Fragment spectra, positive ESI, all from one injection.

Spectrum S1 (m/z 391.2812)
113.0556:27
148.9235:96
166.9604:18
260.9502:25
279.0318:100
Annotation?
Tentative composition C24H39O4+. A better scan would help confirm this. Much of the strong signal is not assigned to this ion. Retention time: 0.0 min.

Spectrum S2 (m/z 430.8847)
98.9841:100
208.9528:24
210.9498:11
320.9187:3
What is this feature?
Likely inorganic or metal-containing ion. Retention time: 0.0 min.

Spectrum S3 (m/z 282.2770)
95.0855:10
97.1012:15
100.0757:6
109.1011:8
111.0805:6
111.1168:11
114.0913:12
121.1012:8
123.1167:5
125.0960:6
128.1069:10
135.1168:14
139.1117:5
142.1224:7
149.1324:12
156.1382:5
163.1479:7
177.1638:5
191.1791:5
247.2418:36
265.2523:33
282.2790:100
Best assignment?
Tentatively the lipid FA 18:1 amide (C18H35NO, [M+H]+). Retention time: 0.1 min.
Peaks: 282.2790: C18H36NO+ (precursor); 265.2523: C18H33O+; 247.2418: C18H31+; 156.1382: C9H18NO+; 149.1324: C11H17+; 142.1224: C8H16NO+; 139.1117: C9H15O+; 135.1168: C10H15+; 128.1069: C7H14NO+; 125.0960: C8H13O+; 123.1167: C9H15+; 121.1012: C9H13+; 114.0913: C6H12NO+; 111.1168: C8H15+; 111.0805: C7H11O+; 109.1011: C8H13+; 100.0757: C5H10NO+; 97.1012: C7H13+; 95.0855: C7H11+

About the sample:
Species: Mus musculus
Acquired on: LTQ Orbitrap Velos
Study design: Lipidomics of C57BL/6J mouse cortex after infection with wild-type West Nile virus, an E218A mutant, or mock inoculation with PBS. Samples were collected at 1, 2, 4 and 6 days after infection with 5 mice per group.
This injection: time: 2 days; treatment: West Nile virus E218A mutant; method: LC-MS/MS lipidomics, positive mode, C18 150 mm; material: brain cortex; extract: MPLEx chloroform/methanol, lipid phase; strain: C57BL/6J
Data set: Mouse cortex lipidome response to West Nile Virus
